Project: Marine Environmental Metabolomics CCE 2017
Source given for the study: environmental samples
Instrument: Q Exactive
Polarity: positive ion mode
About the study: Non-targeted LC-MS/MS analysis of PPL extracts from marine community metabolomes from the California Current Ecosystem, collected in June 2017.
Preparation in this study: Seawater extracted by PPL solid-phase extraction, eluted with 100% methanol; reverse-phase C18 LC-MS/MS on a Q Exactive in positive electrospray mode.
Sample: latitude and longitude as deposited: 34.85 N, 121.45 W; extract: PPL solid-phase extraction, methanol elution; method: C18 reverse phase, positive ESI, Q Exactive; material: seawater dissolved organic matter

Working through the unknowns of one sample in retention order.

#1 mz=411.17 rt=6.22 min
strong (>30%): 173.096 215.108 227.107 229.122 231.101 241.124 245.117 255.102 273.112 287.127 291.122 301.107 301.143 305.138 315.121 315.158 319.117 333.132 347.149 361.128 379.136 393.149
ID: Reads as calcium adduct ion (CaC16H34NO6Cl+). Estimated probability 0.74.

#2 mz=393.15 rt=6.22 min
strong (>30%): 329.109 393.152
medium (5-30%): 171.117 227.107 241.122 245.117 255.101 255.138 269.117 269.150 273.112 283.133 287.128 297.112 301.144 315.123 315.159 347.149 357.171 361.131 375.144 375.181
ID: Low-mass fragments fit 171.117 C13H15+. Formula: undetermined. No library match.

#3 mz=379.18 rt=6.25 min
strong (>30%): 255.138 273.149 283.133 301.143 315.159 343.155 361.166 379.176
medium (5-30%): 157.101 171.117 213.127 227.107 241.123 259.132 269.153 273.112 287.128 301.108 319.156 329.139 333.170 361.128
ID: Reads as calcium adduct ion (CaC16H34NO4Cl+). Estimated probability 0.53.

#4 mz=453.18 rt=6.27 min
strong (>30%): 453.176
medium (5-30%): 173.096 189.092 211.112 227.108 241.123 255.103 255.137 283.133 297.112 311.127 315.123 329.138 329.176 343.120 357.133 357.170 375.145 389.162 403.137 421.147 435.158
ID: Reads as metal adduct ion. Estimated probability 0.60.

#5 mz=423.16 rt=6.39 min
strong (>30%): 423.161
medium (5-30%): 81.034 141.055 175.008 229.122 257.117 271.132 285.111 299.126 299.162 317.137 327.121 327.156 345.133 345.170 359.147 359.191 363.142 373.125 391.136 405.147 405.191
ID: Reads as metal adduct ion. Estimated probability 0.54.

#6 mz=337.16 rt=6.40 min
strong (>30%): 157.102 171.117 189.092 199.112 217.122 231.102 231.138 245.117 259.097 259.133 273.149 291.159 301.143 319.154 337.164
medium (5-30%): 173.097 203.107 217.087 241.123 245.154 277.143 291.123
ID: Reads as calcium adduct ion (CaC13H31NO4S+). Estimated probability 0.57.

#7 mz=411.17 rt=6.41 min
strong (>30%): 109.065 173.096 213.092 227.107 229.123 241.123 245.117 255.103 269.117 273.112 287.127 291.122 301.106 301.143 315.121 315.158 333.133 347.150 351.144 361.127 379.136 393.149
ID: Reads as calcium adduct ion (CaC16H34NO6Cl+). Estimated probability 0.74.

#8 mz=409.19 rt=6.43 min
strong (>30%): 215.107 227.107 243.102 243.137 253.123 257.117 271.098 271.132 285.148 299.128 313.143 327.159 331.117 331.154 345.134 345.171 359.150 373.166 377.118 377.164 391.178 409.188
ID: Reads as calcium adduct ion (CaC17H36NO5Cl+). Estimated probability 0.80.

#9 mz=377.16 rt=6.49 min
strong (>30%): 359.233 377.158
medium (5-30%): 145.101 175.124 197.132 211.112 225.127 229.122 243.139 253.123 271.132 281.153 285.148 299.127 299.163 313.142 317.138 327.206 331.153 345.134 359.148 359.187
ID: Formula: undetermined. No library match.

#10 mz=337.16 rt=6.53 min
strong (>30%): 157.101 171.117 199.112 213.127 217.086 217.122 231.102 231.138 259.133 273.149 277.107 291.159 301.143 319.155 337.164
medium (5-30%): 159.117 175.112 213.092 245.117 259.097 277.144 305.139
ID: Reads as calcium adduct ion (CaC13H31NO4S+). Estimated probability 0.57.

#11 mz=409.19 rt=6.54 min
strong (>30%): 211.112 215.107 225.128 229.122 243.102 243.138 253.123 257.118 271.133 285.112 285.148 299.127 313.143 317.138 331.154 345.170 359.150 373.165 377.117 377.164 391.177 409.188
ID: Reads as calcium adduct ion (CaC17H36NO5Cl+). Estimated probability 0.80.

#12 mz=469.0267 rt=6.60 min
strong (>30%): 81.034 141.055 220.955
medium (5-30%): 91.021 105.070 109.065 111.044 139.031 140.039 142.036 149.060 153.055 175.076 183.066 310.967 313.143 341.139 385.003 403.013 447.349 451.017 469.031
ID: Low-mass fragments fit 153.055 C8H9O3+, 141.055 C7H9O3+, 111.044 C6H7O2+, 109.065 C7H9O+, 105.070 C8H9+, 81.034 C5H5O+. Formula: undetermined. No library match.

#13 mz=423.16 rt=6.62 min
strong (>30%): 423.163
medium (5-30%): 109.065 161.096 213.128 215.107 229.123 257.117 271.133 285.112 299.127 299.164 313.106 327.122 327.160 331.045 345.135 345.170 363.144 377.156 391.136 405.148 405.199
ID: Reads as calcium adduct ion (CaC16H33NO7S+). A better scan would help confirm this. Estimated probability 0.80.

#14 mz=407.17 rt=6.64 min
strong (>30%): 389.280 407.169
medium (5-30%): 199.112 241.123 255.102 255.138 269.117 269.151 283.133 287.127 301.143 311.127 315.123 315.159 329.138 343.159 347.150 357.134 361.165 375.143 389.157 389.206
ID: Formula: undetermined. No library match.

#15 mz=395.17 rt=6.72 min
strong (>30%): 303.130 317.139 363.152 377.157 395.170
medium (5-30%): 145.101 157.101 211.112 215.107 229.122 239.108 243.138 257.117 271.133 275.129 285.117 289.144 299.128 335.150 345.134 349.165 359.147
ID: Formula: undetermined. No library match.

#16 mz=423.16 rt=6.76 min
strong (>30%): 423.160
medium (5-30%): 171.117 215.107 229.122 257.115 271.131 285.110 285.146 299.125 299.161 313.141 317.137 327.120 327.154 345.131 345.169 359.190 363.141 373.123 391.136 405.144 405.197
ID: Reads as calcium adduct ion (CaC16H33NO7S+). A better scan would help confirm this. Estimated probability 0.80.

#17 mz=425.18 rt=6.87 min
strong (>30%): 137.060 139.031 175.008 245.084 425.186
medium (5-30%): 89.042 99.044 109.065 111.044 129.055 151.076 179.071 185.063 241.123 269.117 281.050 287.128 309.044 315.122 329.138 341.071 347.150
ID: Low-mass fragments fit 129.055 C6H9O3+, 111.044 C6H7O2+, 109.065 C7H9O+, 99.044 C5H7O2+. Formula: undetermined. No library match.

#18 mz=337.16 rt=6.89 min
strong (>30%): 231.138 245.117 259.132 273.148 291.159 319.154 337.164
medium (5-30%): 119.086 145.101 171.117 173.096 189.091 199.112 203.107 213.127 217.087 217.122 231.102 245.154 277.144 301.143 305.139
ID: Reads as calcium adduct ion (CaC13H31NO4S+). Estimated probability 0.57.

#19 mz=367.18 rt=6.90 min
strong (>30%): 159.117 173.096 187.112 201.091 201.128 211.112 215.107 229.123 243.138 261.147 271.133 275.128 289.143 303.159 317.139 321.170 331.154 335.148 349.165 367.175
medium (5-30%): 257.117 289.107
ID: Reads as calcium adduct ion (CaC18H31O5+). Estimated probability 0.50.

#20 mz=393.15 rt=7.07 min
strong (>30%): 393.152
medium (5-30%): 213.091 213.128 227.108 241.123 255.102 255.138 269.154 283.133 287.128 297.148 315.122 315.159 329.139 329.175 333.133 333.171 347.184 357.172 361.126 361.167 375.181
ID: Reads as calcium adduct ion (CaC15H31NO6S+). Estimated probability 0.69.

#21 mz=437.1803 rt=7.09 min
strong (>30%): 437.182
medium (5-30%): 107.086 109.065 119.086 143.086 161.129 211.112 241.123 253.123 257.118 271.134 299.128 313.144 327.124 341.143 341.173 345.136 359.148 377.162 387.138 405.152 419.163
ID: Low-mass fragments fit 161.129 C7H17N2O2+, 143.086 C11H11+, 119.086 C9H11+, 109.065 C7H9O+, 107.086 C8H11+. Formula: undetermined. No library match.

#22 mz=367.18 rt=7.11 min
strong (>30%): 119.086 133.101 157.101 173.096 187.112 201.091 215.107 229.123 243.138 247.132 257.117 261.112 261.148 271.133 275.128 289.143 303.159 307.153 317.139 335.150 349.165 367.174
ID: Reads as calcium adduct ion (CaC18H31O5+). Estimated probability 0.50.
